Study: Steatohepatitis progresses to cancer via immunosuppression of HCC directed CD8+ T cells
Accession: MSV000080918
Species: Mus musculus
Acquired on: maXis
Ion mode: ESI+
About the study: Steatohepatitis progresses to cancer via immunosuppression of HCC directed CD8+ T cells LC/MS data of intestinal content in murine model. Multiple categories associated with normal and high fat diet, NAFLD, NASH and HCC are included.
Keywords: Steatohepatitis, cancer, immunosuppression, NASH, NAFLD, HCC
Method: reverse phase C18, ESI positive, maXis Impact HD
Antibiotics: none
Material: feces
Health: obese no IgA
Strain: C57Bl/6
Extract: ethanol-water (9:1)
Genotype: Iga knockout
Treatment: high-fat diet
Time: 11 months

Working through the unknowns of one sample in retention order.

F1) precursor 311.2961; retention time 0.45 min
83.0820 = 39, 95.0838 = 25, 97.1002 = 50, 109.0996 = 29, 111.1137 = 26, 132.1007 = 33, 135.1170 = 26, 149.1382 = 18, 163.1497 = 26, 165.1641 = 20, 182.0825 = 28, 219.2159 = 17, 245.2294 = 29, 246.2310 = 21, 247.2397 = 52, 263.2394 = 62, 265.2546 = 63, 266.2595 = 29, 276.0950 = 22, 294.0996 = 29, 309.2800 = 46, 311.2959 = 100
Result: Ion formula C20H39O2+; adduct and structure open. This scan alone may not settle the call.

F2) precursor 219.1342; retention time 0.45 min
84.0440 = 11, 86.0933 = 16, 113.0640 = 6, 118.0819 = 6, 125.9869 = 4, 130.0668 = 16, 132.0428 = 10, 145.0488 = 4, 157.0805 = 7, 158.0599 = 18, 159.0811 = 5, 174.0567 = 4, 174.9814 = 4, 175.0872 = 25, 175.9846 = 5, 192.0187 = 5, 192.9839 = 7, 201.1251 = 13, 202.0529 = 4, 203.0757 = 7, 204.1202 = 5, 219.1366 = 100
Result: Small ions: 84.0440 C4H6NO+.

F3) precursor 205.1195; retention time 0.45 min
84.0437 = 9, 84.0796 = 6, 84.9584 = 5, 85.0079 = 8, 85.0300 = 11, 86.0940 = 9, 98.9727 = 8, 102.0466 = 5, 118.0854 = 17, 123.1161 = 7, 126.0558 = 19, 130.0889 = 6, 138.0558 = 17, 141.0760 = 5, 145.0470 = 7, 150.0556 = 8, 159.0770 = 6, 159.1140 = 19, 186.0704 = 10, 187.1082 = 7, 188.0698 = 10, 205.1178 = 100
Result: Ion formula probably C8H17N2O4+.

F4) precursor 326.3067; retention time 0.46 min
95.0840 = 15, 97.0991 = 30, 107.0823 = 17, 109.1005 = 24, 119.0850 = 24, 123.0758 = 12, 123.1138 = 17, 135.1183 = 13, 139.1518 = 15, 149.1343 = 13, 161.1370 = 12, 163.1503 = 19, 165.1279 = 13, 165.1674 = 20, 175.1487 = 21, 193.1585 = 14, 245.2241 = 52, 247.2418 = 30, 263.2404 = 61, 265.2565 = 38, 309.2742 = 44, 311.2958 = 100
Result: Ion formula C20H40NO2+; adduct and structure open. This scan alone may not settle the call. Much of the strong signal is not assigned to this ion.

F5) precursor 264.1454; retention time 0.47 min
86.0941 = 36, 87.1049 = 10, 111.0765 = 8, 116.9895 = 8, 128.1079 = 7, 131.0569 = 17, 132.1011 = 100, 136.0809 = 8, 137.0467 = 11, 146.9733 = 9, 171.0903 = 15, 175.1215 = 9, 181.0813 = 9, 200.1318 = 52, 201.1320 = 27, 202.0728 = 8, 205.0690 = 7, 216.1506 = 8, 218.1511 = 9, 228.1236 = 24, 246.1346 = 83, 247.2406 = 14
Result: Ion formula probably C11H22NO6+. This scan alone may not settle the call.
Annotated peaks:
246.1346 = C11H20NO5+ loss of H2O
228.1236 = C11H18NO4+ loss of 2 H2O
137.0467 = C7H7NO2+•
132.1011 = C6H14NO2+
128.1079 = C7H14NO+

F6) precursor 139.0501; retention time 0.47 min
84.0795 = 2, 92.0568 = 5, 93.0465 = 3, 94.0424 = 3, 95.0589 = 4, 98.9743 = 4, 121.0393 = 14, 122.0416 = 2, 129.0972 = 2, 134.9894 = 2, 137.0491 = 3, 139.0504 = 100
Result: Ion C6H7N2O2+, likely [M+H]+ of C6H6N2O2; structure open.

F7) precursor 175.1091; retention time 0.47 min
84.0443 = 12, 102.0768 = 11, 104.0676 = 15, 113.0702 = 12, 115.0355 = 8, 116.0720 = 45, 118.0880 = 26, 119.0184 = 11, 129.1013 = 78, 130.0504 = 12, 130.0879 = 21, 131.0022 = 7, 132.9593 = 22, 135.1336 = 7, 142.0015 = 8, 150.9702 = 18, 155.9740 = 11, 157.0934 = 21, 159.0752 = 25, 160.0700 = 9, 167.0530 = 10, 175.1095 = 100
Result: Mass differences fit CH3NO to 130.0879, C2H7N to 130.0504, C3H9NO2 to 84.0443. Small ions: 130.0504 C5H8NO3+, 84.0443 C4H6NO+.

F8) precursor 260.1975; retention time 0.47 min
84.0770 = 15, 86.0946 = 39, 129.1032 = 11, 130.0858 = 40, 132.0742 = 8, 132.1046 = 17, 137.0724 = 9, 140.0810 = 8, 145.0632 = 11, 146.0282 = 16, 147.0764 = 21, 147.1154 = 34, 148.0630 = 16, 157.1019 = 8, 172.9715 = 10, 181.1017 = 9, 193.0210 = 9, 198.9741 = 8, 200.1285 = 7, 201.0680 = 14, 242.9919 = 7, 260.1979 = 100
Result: Ion C12H26N3O3+, likely [M+H]+ of C12H25N3O3; structure open.

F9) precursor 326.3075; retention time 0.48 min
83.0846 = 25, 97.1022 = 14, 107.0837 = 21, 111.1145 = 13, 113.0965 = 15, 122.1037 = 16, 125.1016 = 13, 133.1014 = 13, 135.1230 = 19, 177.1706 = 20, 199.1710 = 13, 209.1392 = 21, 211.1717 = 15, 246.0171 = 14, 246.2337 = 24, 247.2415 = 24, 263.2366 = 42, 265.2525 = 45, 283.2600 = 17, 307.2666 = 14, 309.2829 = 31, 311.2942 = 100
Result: Ion formula probably C20H40NO2+.

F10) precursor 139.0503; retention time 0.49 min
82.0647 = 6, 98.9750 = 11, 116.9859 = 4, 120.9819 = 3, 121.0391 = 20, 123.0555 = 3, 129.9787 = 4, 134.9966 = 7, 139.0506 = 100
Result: Likely Urocanic acid, O=C(O)C=Cc1cnc[nH]1 (C6H6N2O2, [M+H]+).

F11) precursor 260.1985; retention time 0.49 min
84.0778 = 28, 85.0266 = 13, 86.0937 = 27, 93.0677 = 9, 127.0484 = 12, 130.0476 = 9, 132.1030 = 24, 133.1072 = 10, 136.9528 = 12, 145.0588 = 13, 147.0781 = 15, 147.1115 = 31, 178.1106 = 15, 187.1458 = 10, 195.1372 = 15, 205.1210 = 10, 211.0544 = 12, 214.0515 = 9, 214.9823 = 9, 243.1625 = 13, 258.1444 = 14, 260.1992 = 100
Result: Small ions: 132.1030 C6H14NO2+.

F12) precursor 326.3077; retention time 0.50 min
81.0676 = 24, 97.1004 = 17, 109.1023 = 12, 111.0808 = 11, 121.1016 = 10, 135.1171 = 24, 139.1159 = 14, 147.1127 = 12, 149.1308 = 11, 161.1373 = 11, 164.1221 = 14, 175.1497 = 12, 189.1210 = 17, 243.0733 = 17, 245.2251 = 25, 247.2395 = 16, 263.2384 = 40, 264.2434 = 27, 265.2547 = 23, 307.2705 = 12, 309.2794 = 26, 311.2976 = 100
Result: Ion formula probably C20H40NO2+. Much of the strong signal is not assigned to this ion.

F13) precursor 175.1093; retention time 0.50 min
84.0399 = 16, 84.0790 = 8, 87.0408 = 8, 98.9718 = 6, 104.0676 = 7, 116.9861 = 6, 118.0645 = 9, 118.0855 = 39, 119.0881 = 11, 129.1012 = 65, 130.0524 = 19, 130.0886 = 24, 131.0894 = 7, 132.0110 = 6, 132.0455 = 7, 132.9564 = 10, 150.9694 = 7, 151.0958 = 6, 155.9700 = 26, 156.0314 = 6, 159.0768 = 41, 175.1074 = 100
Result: Ion formula C7H15N2O3+; adduct and structure open. This scan alone may not settle the call.

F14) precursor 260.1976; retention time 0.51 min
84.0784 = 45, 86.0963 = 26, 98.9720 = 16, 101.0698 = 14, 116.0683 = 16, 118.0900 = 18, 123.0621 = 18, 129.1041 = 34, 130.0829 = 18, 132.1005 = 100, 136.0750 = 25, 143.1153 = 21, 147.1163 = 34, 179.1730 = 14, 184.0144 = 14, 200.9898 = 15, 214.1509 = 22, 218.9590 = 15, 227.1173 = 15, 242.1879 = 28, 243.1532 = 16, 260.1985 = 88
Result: Ion C12H26N3O3+, likely [M+H]+ of C12H25N3O3; structure open.

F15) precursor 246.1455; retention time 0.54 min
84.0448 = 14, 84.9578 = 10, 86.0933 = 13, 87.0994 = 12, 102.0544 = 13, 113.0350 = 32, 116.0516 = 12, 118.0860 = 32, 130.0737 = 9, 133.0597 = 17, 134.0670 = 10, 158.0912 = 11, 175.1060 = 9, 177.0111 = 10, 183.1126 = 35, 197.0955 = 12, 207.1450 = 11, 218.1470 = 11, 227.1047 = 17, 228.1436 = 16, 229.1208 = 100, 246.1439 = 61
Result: Ion formula probably C10H20N3O4+. This scan alone may not settle the call.

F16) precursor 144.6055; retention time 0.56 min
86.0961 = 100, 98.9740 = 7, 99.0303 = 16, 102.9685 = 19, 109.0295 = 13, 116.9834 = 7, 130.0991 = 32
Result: Not annotated.

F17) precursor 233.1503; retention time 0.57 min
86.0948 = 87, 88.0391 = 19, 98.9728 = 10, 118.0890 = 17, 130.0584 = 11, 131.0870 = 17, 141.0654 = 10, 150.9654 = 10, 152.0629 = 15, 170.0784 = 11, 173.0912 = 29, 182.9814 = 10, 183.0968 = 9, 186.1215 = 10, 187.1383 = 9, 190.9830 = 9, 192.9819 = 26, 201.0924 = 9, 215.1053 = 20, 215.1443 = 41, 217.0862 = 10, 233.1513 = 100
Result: Ion formula probably C10H21N2O4+. Much of the strong signal is not assigned to this ion.

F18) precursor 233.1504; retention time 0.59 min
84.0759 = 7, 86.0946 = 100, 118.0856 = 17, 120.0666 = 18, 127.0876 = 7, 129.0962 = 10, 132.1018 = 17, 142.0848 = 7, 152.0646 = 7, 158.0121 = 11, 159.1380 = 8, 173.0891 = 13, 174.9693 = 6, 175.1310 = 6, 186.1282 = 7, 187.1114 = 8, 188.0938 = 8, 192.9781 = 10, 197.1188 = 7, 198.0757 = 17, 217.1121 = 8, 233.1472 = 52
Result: Small ions: 127.0876 C6H11N2O+, 118.0856 C5H12NO2+.

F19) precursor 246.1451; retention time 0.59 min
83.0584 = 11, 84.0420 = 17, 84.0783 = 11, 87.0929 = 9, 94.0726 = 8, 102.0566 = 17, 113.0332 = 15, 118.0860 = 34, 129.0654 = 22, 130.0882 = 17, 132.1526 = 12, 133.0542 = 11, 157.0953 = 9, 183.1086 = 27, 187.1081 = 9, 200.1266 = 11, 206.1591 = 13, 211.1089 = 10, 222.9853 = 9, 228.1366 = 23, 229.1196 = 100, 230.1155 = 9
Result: Ion formula probably C10H20N3O4+. This scan alone may not settle the call.

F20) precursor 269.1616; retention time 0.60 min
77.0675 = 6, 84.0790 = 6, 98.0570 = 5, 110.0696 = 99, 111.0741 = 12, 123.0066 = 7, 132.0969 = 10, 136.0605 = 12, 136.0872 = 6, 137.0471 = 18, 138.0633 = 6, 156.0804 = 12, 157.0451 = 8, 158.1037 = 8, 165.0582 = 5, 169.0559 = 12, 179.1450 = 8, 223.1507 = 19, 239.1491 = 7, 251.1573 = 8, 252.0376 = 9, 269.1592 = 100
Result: Ion formula probably C12H21N4O3+. This scan alone may not settle the call.

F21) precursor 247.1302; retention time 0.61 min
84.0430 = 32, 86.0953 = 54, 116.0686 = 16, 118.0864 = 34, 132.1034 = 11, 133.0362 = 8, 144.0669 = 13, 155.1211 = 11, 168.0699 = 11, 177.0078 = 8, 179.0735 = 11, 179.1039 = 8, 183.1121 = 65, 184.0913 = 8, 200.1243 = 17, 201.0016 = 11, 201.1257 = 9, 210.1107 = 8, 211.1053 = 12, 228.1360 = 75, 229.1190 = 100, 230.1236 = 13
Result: Ion formula C10H19N2O5+; adduct and structure open. This scan alone may not settle the call.

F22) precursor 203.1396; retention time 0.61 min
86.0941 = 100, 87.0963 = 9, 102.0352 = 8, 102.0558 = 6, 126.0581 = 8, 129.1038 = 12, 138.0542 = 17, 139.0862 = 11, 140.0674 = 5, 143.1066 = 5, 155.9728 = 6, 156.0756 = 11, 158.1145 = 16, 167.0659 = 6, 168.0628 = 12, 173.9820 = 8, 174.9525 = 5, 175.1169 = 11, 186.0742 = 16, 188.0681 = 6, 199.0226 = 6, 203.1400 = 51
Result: Ion C9H19N2O3+, likely [M+H]+ of C9H18N2O3; structure open. Much of the strong signal is not assigned to this ion.
